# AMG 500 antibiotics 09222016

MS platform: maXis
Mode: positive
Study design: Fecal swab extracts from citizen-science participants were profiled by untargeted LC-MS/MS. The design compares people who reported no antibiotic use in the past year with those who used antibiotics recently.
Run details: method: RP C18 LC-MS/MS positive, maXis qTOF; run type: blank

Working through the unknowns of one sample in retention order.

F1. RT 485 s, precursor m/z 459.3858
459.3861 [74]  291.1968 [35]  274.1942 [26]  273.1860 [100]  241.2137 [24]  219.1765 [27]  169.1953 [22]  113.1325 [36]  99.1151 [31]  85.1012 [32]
Tentative composition C27H55O3S+. This scan alone may not settle the call.

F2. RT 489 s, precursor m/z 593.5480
312.3001 [16]  311.2933 [100](C20H39O2+)  265.2517 [63](C18H33O+)  248.2475 [13]  247.2440 [27]  227.1952 [12]  195.1787 [14]  135.1180 [15]  109.1022 [13]  81.0681 [12]
Composition C38H73O4+; not identified further. Class: Fatty Acyls. This scan alone may not settle the call. (p = 0.97)

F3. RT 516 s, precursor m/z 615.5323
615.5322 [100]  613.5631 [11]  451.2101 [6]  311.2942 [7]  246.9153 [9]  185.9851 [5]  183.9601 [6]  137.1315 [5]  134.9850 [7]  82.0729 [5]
Tentative composition C38H72NaO4+. This ion alone may not settle the call.

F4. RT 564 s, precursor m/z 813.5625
813.5654 [100](precursor)  536.2705 [22]  535.2682 [75](C33H35N4O3+)  534.2605 [20](C33H34N4O3+•)  507.2733 [7](C32H35N4O2+)  461.2314 [11](C30H29N4O+)  447.2151 [18](C29H27N4O+)  435.2517 [13]  434.2454 [10]  433.2026 [10](C28H25N4O+)
Tentative composition C53H73N4O3+. (p = 0.61).
Structure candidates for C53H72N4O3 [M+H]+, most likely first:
  C=CC1=C(C)C2=NC1=CC1=NC(=CC3=C(C)C4=C(O)CC(=C5NC(=C2)C(C)C5CCC(=O)OCC=C(C)CCCC(C)CCCC(C)CCCC(C)C)C4=N3)C(CC)=C1C: 37%
  not listed: 63%
